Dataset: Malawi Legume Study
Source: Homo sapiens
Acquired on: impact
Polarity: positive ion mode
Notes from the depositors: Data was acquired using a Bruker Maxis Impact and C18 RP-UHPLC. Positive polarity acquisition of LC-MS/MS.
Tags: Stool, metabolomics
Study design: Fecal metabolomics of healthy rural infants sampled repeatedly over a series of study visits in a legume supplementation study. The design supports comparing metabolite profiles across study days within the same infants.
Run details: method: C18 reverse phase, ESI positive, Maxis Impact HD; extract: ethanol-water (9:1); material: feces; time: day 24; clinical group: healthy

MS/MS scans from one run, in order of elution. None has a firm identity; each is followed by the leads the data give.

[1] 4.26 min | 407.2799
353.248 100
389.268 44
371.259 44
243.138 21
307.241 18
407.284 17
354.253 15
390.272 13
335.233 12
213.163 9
Tentatively 3-alpha-7-beta-12-keto, CC(CCC(=O)O)C1CCC2C3C(O)CC4CC(O)CCC4(C)C3CC(=O)C12C (C24H38O5, [M+H]+). Class: Steroids and steroid derivatives. Confidence 0.55.
Chance of each structure for C24H38O5 [M+H]+: 55% 3-alpha-7-beta-12-keto, CC(CCC(=O)O)C1CCC2C3C(O)CC4CC(O)CCC4(C)C3CC(=O)C12C; 5% 3alpha,12beta-Dihydroxy-11-oxo-5beta-cholan-24-oic Acid, CC(CCC(=O)O)C1CCC2C3CCC4CC(O)CCC4(C)C3C(=O)C(O)C12C; 4% CC(CCC(=O)O)C1CC(=O)C2C3CCC4CC(O)CCC4(C)C3CC(O)C12C; 36% none of these
Assigned peaks: 213.163 C16H21+ (C8H18O5 lost); 307.241 C23H31+ (CH8O5 lost); 353.248 C24H33O2+ (3 H2O lost); 371.259 C24H35O3+ (2 H2O lost); 389.268 C24H37O4+ (H2O lost)

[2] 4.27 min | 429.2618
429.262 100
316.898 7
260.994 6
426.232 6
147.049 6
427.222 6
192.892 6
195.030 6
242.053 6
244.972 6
Best ion formula, uncertain: C24H38NaO5+. A better scan would help confirm this.

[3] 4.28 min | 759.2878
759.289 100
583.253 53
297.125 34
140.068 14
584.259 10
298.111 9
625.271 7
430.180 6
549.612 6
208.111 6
C39H43N4O12+; most likely C39H42N4O12 as [M+H]+. No structure assigned. Class: Tetrapyrroles and derivatives. A better scan would help confirm this. Confidence 0.79.
Assigned peaks: 208.111 C15H14N+; 297.125 C17H17N2O3+; 759.289 C39H43N4O12+ precursor

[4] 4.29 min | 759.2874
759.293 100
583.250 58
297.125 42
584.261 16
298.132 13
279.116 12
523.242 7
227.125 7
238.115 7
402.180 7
C39H43N4O12+; most likely C39H42N4O12 as [M+H]+. No structure assigned. Class: Tetrapyrroles and derivatives. A better scan would help confirm this. Confidence 0.80.
Assigned peaks: 227.125 C7H19N2O6+; 279.116 C22H15+; 297.125 C17H17N2O3+; 402.180 C24H24N3O3+; 759.293 C39H43N4O12+ precursor

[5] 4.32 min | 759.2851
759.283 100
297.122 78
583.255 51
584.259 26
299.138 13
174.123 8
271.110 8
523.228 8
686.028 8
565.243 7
Best ion formula, uncertain: C39H43N4O12+. A better scan would help confirm this. Confidence 0.79.
Assigned peaks: 174.123 C7H16N3O2+; 297.122 C17H17N2O3+; 299.138 C17H19N2O3+; 583.255 C33H35N4O6+ (C6H8O6 lost); 759.283 C39H43N4O12+ precursor

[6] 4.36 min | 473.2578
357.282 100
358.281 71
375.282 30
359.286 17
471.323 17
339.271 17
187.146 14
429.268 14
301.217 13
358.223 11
C24H41O7S+; most likely C24H40O7S as [M+H]+. No structure assigned.

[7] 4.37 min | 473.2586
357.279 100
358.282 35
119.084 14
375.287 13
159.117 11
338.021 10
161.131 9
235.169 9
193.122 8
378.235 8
The ion is C24H41O7S+. A better scan would help confirm this.

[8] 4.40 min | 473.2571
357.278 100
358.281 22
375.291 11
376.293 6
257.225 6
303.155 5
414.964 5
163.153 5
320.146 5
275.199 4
C24H41O7S+; most likely C24H40O7S as [M+H]+. No structure assigned. Some main peaks are unassigned, so the spectrum may be mixed.

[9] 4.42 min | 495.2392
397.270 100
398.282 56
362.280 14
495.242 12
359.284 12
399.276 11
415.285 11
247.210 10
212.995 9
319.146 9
C24H40NaO7S+; most likely C24H40O7S as [M+Na]+. No structure assigned. Confidence 0.72.
Chance of each structure for C24H40O7S [M+Na]+: 21% CC(CCC(=O)O)C1CCC2C3CCC4CC(OS(=O)(=O)O)CCC4(C)C3CC(O)C12C; 6% deoxycholic acid 12-sulfate, CC(CCC(=O)O)C1CCC2C3CCC4CC(O)CCC4(C)C3CC(OS(=O)(=O)O)C12C; 6% Chenodeoxycholic acid sulfate, CC(CCC(=O)O)C1CCC2C3C(OS(=O)(=O)O)CC4CC(O)CCC4(C)C3CCC12C; 67% none of these
Assigned peaks: 247.210 C14H31OS+; 397.270 C24H38NaO3+ (H2O4S lost); 415.285 C24H40NaO4+ (SO3 lost); 495.242 C24H40NaO7S+ precursor

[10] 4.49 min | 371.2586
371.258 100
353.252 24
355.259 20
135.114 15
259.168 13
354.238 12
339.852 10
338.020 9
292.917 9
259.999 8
Best ion formula, uncertain: C24H35O3+.

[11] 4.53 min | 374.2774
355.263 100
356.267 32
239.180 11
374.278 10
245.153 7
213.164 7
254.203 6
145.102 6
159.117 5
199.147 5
Low-mass fragments fit 159.117 C12H15+, 145.102 C11H13+.

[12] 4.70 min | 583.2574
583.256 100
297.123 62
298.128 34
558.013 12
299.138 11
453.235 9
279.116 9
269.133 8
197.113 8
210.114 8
C33H35N4O6+; most likely C33H34N4O6 as [M+H]+. No structure assigned. Confidence 0.71.
Assigned peaks: 197.113 C6H17N2O5+; 210.114 C11H16NO3+; 269.133 C21H17+; 279.116 C22H15+; 297.123 C17H17N2O3+; 298.128 C14H20NO6+; 299.138 C17H19N2O3+; 583.256 C33H35N4O6+ precursor

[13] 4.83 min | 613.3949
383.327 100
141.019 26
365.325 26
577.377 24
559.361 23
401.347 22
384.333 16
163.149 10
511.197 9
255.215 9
C33H57O10+; most likely C33H56O10 as [M+H]+. No structure assigned.

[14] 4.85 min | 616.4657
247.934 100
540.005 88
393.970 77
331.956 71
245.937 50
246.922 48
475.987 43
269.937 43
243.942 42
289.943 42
The ion is C30H66NO11+. A better scan would help confirm this. Some main peaks are unassigned, so the spectrum may be mixed.

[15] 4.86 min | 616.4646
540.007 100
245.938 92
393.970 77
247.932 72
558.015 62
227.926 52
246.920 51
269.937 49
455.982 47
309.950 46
Best ion formula, uncertain: C30H66NO11+. A better scan would help confirm this. Some main peaks are unassigned, so the spectrum may be mixed.

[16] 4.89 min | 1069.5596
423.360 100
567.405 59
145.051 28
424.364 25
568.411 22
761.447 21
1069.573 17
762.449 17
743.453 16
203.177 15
[M+H]+ of C54H84O21; a weak lead is Soyasaponin bg, CC1=C(O)C(=O)CC(OC2CC(C)(C)CC3C4=CCC5C6(C)CCC(OC7OC(C(=O)O)C(O)C(O)C7OC7OC(CO)C(O)C(O)C7OC7OC(C)C(O)C(O)C7O)C(C)(CO)C6CCC5(C)C4(C)CCC23C)O1 or something close to it. Confidence 0.57.
Chance of each structure for C54H84O21 [M+H]+: 57% Soyasaponin bg, CC1=C(O)C(=O)CC(OC2CC(C)(C)CC3C4=CCC5C6(C)CCC(OC7OC(C(=O)O)C(O)C(O)C7OC7OC(CO)C(O)C(O)C7OC7OC(C)C(O)C(O)C7O)C(C)(CO)C6CCC5(C)C4(C)CCC23C)O1; 43% none of these
Assigned peaks: 423.360 C30H47O+; 743.453 C39H67O13+

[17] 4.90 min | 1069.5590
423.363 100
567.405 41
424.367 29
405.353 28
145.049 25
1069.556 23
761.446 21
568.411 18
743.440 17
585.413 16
[M+H]+ of C54H84O21; a weak lead is Soyasaponin bg, CC1=C(O)C(=O)CC(OC2CC(C)(C)CC3C4=CCC5C6(C)CCC(OC7OC(C(=O)O)C(O)C(O)C7OC7OC(CO)C(O)C(O)C7OC7OC(C)C(O)C(O)C7O)C(C)(CO)C6CCC5(C)C4(C)CCC23C)O1 or something close to it. Confidence 0.68.
Chance of each structure for C54H84O21 [M+H]+: 68% Soyasaponin bg, CC1=C(O)C(=O)CC(OC2CC(C)(C)CC3C4=CCC5C6(C)CCC(OC7OC(C(=O)O)C(O)C(O)C7OC7OC(CO)C(O)C(O)C7OC7OC(C)C(O)C(O)C7O)C(C)(CO)C6CCC5(C)C4(C)CCC23C)O1; 32% none of these
Assigned peaks: 145.049 C6H9O4+; 405.353 C30H45+; 423.363 C30H47O+; 761.446 C42H65O12+; 1069.556 C54H85O21+ precursor

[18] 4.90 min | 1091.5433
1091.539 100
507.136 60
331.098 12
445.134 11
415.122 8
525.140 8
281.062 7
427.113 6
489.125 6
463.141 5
[M+Na]+ of C54H84O21; probably Soyasaponin bg, CC1=C(O)C(=O)CC(OC2CC(C)(C)CC3C4=CCC5C6(C)CCC(OC7OC(C(=O)O)C(O)C(O)C7OC7OC(CO)C(O)C(O)C7OC7OC(C)C(O)C(O)C7O)C(C)(CO)C6CCC5(C)C4(C)CCC23C)O1 or a near isomer. Class: Prenol lipids. Confidence 0.82.
Chance of each structure for C54H84O21 [M+Na]+: 82% Soyasaponin bg, CC1=C(O)C(=O)CC(OC2CC(C)(C)CC3C4=CCC5C6(C)CCC(OC7OC(C(=O)O)C(O)C(O)C7OC7OC(CO)C(O)C(O)C7OC7OC(C)C(O)C(O)C7O)C(C)(CO)C6CCC5(C)C4(C)CCC23C)O1; 18% none of these
Assigned peaks: 281.062 C11H14NaO7+; 1091.539 C54H84NaO21+ precursor

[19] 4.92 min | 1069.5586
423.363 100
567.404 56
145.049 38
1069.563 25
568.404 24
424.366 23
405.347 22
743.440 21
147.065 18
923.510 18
[M+H]+ of C54H84O21; probably Soyasaponin bg, CC1=C(O)C(=O)CC(OC2CC(C)(C)CC3C4=CCC5C6(C)CCC(OC7OC(C(=O)O)C(O)C(O)C7OC7OC(CO)C(O)C(O)C7OC7OC(C)C(O)C(O)C7O)C(C)(CO)C6CCC5(C)C4(C)CCC23C)O1 or a near isomer. Confidence 0.85.
Chance of each structure for C54H84O21 [M+H]+: 45% Soyasaponin bg, CC1=C(O)C(=O)CC(OC2CC(C)(C)CC3C4=CCC5C6(C)CCC(OC7OC(C(=O)O)C(O)C(O)C7OC7OC(CO)C(O)C(O)C7OC7OC(C)C(O)C(O)C7O)C(C)(CO)C6CCC5(C)C4(C)CCC23C)O1; 55% none of these
Assigned peaks: 145.049 C6H9O4+; 147.065 C6H11O4+; 423.363 C30H47O+; 923.510 C52H75O14+ (C2H10O7 lost); 1069.563 C54H85O21+ precursor

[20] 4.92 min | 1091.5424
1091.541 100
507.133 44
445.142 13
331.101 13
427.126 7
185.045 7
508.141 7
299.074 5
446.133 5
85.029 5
[M+Na]+ of C54H84O21; probably Soyasaponin bg, CC1=C(O)C(=O)CC(OC2CC(C)(C)CC3C4=CCC5C6(C)CCC(OC7OC(C(=O)O)C(O)C(O)C7OC7OC(CO)C(O)C(O)C7OC7OC(C)C(O)C(O)C7O)C(C)(CO)C6CCC5(C)C4(C)CCC23C)O1 or a near isomer. Class: Prenol lipids. Confidence 0.82.
Chance of each structure for C54H84O21 [M+Na]+: 82% Soyasaponin bg, CC1=C(O)C(=O)CC(OC2CC(C)(C)CC3C4=CCC5C6(C)CCC(OC7OC(C(=O)O)C(O)C(O)C7OC7OC(CO)C(O)C(O)C7OC7OC(C)C(O)C(O)C7O)C(C)(CO)C6CCC5(C)C4(C)CCC23C)O1; 18% none of these
Assigned peaks: 85.029 C4H5O2+; 185.045 C8H9O5+; 299.074 C11H16NaO8+; 427.126 C19H23O11+; 1091.541 C54H84NaO21+ precursor

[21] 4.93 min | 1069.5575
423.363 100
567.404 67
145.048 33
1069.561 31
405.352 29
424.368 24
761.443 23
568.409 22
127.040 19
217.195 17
[M+H]+ of C54H84O21; a weak lead is Soyasaponin bg, CC1=C(O)C(=O)CC(OC2CC(C)(C)CC3C4=CCC5C6(C)CCC(OC7OC(C(=O)O)C(O)C(O)C7OC7OC(CO)C(O)C(O)C7OC7OC(C)C(O)C(O)C7O)C(C)(CO)C6CCC5(C)C4(C)CCC23C)O1 or something close to it. Confidence 0.68.
Chance of each structure for C54H84O21 [M+H]+: 68% Soyasaponin bg, CC1=C(O)C(=O)CC(OC2CC(C)(C)CC3C4=CCC5C6(C)CCC(OC7OC(C(=O)O)C(O)C(O)C7OC7OC(CO)C(O)C(O)C7OC7OC(C)C(O)C(O)C7O)C(C)(CO)C6CCC5(C)C4(C)CCC23C)O1; 32% none of these
Assigned peaks: 127.040 C6H7O3+; 217.195 C16H25+; 405.352 C30H45+; 423.363 C30H47O+; 761.443 C42H65O12+; 1069.561 C54H85O21+ precursor

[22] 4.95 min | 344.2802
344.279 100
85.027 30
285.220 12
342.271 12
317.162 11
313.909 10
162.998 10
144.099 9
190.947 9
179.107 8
Best ion formula, uncertain: C19H38NO4+.

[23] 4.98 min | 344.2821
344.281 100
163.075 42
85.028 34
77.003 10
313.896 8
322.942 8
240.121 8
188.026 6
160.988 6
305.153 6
The ion is C19H38NO4+. A better scan would help confirm this.

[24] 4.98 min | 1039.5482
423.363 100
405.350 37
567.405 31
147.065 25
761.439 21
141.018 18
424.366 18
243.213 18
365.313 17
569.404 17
[M+H]+ of C53H82O20; probably 3-Rha(1-2)Ara(1-2)GluA-22-DDMP Soyasaponenol B (NMR), CC1=C(O)C(=O)CC(OC2CC(C)(C)CC3C4=CCC5C6(C)CCC(OC7OC(C(=O)O)C(O)C(O)C7OC7OCC(O)C(O)C7OC7OC(C)C(O)C(O)C7O)C(C)(CO)C6CCC5(C)C4(C)CCC23C)O1 or a near isomer. Confidence 0.79.
Chance of each structure for C53H82O20 [M+H]+: 79% 3-Rha(1-2)Ara(1-2)GluA-22-DDMP Soyasaponenol B (NMR), CC1=C(O)C(=O)CC(OC2CC(C)(C)CC3C4=CCC5C6(C)CCC(OC7OC(C(=O)O)C(O)C(O)C7OC7OCC(O)C(O)C7OC7OC(C)C(O)C(O)C7O)C(C)(CO)C6CCC5(C)C4(C)CCC23C)O1; 21% none of these
Assigned peaks: 141.018 C6H5O4+; 147.065 C6H11O4+; 243.213 C18H27+; 405.350 C30H45+; 423.363 C30H47O+

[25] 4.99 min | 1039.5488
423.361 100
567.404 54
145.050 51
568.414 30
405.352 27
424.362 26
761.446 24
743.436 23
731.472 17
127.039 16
[M+H]+ of C53H82O20; probably 3-Rha(1-2)Ara(1-2)GluA-22-DDMP Soyasaponenol B (NMR), CC1=C(O)C(=O)CC(OC2CC(C)(C)CC3C4=CCC5C6(C)CCC(OC7OC(C(=O)O)C(O)C(O)C7OC7OCC(O)C(O)C7OC7OC(C)C(O)C(O)C7O)C(C)(CO)C6CCC5(C)C4(C)CCC23C)O1 or a near isomer. Class: Organooxygen compounds. Confidence 0.80.
Chance of each structure for C53H82O20 [M+H]+: 80% 3-Rha(1-2)Ara(1-2)GluA-22-DDMP Soyasaponenol B (NMR), CC1=C(O)C(=O)CC(OC2CC(C)(C)CC3C4=CCC5C6(C)CCC(OC7OC(C(=O)O)C(O)C(O)C7OC7OCC(O)C(O)C7OC7OC(C)C(O)C(O)C7O)C(C)(CO)C6CCC5(C)C4(C)CCC23C)O1; 20% none of these
Assigned peaks: 127.039 C6H7O3+; 145.050 C6H9O4+; 405.352 C30H45+; 423.361 C30H47O+; 731.472 C42H67O10+; 743.436 C42H63O11+; 761.446 C42H65O12+

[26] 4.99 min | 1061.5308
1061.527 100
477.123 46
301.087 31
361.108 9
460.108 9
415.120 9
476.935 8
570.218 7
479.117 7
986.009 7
Best ion formula, uncertain: C53H82NaO20+. Confidence 0.55.
Chance of each structure for C53H82O20 [M+Na]+: 16% 3-Rha(1-2)Ara(1-2)GluA-22-DDMP Soyasaponenol B (NMR), CC1=C(O)C(=O)CC(OC2CC(C)(C)CC3C4=CCC5C6(C)CCC(OC7OC(C(=O)O)C(O)C(O)C7OC7OCC(O)C(O)C7OC7OC(C)C(O)C(O)C7O)C(C)(CO)C6CCC5(C)C4(C)CCC23C)O1; 4% CC=C(C)C(=O)OC1C(OC(=O)C(C)CC)C2(CO)C(CC1(C)C)C1=CCC3C4(C)CCC(OC5OC(C(=O)OC)C(O)C(OC6OCC(O)C(O)C6O)C5O)C(C)(C(=O)OC)C4CCC3(C)C1(C)C(O)C2O; 80% none of these
Assigned peaks: 301.087 C20H13O3+; 1061.527 C53H82NaO20+ precursor

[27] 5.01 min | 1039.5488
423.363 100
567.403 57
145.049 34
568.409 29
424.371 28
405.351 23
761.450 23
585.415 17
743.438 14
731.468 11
[M+H]+ of C53H82O20; probably 3-Rha(1-2)Ara(1-2)GluA-22-DDMP Soyasaponenol B (NMR), CC1=C(O)C(=O)CC(OC2CC(C)(C)CC3C4=CCC5C6(C)CCC(OC7OC(C(=O)O)C(O)C(O)C7OC7OCC(O)C(O)C7OC7OC(C)C(O)C(O)C7O)C(C)(CO)C6CCC5(C)C4(C)CCC23C)O1 or a near isomer. Class: Organooxygen compounds. Confidence 0.80.
Chance of each structure for C53H82O20 [M+H]+: 80% 3-Rha(1-2)Ara(1-2)GluA-22-DDMP Soyasaponenol B (NMR), CC1=C(O)C(=O)CC(OC2CC(C)(C)CC3C4=CCC5C6(C)CCC(OC7OC(C(=O)O)C(O)C(O)C7OC7OCC(O)C(O)C7OC7OC(C)C(O)C(O)C7O)C(C)(CO)C6CCC5(C)C4(C)CCC23C)O1; 20% none of these
Assigned peaks: 145.049 C6H9O4+; 405.351 C30H45+; 423.363 C30H47O+; 585.415 C36H57O6+; 731.468 C42H67O10+

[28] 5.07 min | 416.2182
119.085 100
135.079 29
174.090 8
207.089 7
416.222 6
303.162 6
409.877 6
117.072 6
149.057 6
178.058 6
Low-mass fragments fit 119.085 C9H11+. Formula candidates: C22H30N3O5+ 0.18.

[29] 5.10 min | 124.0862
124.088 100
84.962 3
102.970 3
Best ion formula, uncertain: C6H10N3+.

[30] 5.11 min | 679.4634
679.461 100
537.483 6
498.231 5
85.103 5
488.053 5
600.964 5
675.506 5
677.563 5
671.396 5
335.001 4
Best ion formula, uncertain: C33H68NaO12+. This ion alone may not settle the call.
